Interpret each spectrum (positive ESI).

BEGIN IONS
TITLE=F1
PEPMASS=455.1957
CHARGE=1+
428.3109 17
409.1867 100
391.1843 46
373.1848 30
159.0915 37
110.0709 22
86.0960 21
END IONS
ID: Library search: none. Formula: undetermined. Small ions: 159.0915 C10H11N2+, 110.0709 C5H8N3+, 86.0960 C5H12N+. Commonly read as 159.0915 (tryptophan immonium), 110.0709 (histidine immonium), 86.0960 (leucine or isoleucine immonium), though other structures fit. Eluted at 10.2 min. CE 32.

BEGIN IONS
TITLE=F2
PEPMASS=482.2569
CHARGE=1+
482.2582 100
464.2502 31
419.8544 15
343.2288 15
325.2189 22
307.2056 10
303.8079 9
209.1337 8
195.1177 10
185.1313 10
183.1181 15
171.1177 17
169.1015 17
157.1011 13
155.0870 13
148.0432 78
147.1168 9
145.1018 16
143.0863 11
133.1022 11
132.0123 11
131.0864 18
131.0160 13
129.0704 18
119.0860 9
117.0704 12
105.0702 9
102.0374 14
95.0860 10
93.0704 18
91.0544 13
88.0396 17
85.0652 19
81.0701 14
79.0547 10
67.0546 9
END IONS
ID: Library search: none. Formula: undetermined. Small ions: 169.1015 C13H13+, 157.1011 C12H13+, 147.1168 C11H15+, 145.1018 C11H13+, 129.0704 C10H9+, 119.0860 C9H11+, 117.0704 C9H9+, 105.0702 C8H9+, 95.0860 C7H11+, 93.0704 C7H9+, 91.0544 C7H7+, 88.0396 C3H6NO2+, 85.0652 C5H9O+, 81.0701 C6H9+, 79.0547 C6H7+, 67.0546 C5H7+. Commonly read as 91.0544 (benzyl or tropylium), though other structures fit. Eluted at 10.2 min. CE 32.

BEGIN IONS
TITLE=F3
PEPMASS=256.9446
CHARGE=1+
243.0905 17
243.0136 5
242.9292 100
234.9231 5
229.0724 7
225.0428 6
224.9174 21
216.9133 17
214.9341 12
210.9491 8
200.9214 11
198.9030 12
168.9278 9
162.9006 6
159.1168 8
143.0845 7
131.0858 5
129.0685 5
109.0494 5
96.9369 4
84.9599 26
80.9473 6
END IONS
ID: Reads as inorganic or metal-containing ion. The spectrum may be mixed. Eluted at 10.2 min. CE 32.

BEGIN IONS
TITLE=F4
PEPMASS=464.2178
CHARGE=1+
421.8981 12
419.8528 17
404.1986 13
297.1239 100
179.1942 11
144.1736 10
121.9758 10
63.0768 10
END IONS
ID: Best ion formula, uncertain: C26H30N3O5+. Eluted at 10.2 min. CE 32.
Chance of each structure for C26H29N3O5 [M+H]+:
- 11% Cn1c(=O)n(C2CCC(=O)NC2=O)c2ccc(-c3ccc(CCC(=O)OC(C)(C)C)cc3)cc21
- 89% other
Peak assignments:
- 297.1239 C17H17N2O3+ loss of C9H13NO2

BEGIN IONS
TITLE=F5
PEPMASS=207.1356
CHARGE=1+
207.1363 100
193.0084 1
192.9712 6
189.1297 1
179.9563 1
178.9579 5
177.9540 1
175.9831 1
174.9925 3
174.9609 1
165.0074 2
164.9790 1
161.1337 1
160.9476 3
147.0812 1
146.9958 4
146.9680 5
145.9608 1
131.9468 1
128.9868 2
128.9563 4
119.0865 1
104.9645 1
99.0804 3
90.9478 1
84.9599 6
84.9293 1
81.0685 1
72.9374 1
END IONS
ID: Best ion formula, uncertain: C11H20NaO2+. This ion alone may not settle the call. Eluted at 10.2 min. CE 32.

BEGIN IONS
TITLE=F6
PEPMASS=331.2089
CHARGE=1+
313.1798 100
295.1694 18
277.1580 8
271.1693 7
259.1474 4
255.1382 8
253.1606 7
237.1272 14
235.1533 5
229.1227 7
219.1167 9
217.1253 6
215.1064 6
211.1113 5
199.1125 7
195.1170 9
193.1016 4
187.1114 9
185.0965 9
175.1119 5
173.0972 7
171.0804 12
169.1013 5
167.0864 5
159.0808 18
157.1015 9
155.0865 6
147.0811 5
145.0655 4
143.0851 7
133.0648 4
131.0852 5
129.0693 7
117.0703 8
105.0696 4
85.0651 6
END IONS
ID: Reads as calcium adduct ion (CaC15H35N2OS+). The spectrum may be mixed. Eluted at 10.2 min. CE 32.

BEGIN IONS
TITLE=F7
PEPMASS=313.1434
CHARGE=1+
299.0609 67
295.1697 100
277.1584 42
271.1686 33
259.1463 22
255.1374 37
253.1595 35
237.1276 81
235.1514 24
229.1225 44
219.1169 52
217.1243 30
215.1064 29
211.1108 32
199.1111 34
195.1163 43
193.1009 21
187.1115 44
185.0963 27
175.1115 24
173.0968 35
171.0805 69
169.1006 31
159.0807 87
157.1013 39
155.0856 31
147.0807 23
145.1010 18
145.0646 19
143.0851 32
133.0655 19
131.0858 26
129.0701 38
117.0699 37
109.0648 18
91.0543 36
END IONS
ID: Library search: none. Formula: undetermined. Small ions: 157.1013 C12H13+, 155.0856 C12H11+, 145.1010 C11H13+, 143.0851 C11H11+, 131.0858 C10H11+, 129.0701 C10H9+, 117.0699 C9H9+, 109.0648 C7H9O+, 91.0543 C7H7+. Commonly read as 91.0543 (benzyl or tropylium), though other structures fit. The spectrum may be mixed. Eluted at 10.2 min. CE 32.

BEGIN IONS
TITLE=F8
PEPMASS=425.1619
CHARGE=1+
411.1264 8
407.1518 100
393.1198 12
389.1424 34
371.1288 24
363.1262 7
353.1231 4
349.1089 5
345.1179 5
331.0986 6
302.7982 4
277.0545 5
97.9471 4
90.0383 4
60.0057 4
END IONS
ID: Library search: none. Formula candidates: C22H22FN4O4+ (62% of fragment height). Neutral losses: H2O to 407.1518. Eluted at 10.2 min. CE 32.

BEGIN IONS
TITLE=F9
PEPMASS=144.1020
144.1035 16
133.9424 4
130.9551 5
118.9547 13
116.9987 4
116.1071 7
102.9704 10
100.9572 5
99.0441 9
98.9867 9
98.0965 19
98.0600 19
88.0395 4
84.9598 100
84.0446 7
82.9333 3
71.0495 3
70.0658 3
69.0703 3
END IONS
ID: Ion formula C7H14NO2+; adduct and structure open. Much of the strong signal is not assigned to this ion. Eluted at 10.2 min. CE 32.

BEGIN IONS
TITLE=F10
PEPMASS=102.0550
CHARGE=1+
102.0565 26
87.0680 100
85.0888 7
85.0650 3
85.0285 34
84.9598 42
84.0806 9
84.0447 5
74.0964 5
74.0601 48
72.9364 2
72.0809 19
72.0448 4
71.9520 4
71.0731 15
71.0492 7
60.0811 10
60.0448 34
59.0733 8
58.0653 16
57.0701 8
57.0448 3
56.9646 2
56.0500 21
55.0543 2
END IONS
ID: Ion C4H8NO2+, likely [M+H]+ of C4H7NO2; structure open. The spectrum may be mixed. Eluted at 10.2 min. CE 32.

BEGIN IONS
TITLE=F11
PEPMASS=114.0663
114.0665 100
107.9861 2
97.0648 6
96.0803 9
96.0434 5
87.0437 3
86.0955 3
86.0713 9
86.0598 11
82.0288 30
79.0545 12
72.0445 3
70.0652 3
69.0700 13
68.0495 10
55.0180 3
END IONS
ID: Ion formula C4H8N3O+; adduct and structure open. The spectrum may be mixed. Eluted at 10.2 min. CE 32.

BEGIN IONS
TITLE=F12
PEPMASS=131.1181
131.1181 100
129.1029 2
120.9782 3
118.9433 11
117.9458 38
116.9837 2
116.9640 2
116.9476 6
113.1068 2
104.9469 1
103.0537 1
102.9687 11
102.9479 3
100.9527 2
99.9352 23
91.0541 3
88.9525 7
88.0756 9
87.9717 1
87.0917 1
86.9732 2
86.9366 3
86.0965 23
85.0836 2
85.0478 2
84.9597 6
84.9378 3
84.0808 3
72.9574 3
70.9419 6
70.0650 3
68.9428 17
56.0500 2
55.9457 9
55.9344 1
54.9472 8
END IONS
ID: Reads as inorganic or metal-containing ion. The spectrum may be mixed. Eluted at 10.3 min. CE 32.

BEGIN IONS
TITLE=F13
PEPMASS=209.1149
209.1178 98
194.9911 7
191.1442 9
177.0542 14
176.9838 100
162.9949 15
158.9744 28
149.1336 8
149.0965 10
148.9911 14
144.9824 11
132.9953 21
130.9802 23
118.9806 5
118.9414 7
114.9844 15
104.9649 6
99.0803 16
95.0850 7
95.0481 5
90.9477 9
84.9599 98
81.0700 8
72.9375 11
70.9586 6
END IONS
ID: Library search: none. Formula: undetermined. Small ions: 99.0803 C6H11O+, 95.0850 C7H11+, 81.0700 C6H9+. The spectrum may be mixed. Eluted at 10.3 min. CE 32.

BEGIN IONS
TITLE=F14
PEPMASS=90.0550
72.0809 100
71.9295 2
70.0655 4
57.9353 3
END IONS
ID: Best ion formula, uncertain: C3H8NO2+. Much of the strong signal is not assigned to this ion. The spectrum may be mixed. Eluted at 10.3 min. CE 32.

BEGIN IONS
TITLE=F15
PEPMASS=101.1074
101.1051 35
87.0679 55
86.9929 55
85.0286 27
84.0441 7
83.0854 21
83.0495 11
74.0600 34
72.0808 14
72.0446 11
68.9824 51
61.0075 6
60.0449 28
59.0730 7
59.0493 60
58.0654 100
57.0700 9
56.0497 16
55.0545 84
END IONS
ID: Ion formula C5H13N2+; adduct and structure open. This ion alone may not settle the call. Much of the strong signal is not assigned to this ion. The spectrum may be mixed. Eluted at 10.3 min. CE 32.

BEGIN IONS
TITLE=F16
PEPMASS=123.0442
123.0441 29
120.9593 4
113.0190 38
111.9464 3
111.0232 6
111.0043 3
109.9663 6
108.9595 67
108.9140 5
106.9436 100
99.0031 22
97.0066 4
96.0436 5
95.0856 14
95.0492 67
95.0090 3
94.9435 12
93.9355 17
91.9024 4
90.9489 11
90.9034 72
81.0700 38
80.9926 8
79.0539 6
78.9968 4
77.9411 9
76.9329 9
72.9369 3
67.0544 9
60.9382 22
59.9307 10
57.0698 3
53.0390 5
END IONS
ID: Best ion formula, uncertain: C7H7O2+. May be an in-source fragment. Much of the strong signal is not assigned to this ion. The spectrum may be mixed. Eluted at 10.3 min. CE 32.

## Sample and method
Sample origin: Homo sapiens
Mass spectrometer: Thermo Q Exactive HF-X Orbitrap
Sample metadata: clinical group: low semen quality; material: seminal plasma; birth outcome: Live birth; seminal quality: LSQ; chromatography: Reversed phase; Acquity UPLC HSS T3 C18 (100 x 2.1mm, 1.8um)
Data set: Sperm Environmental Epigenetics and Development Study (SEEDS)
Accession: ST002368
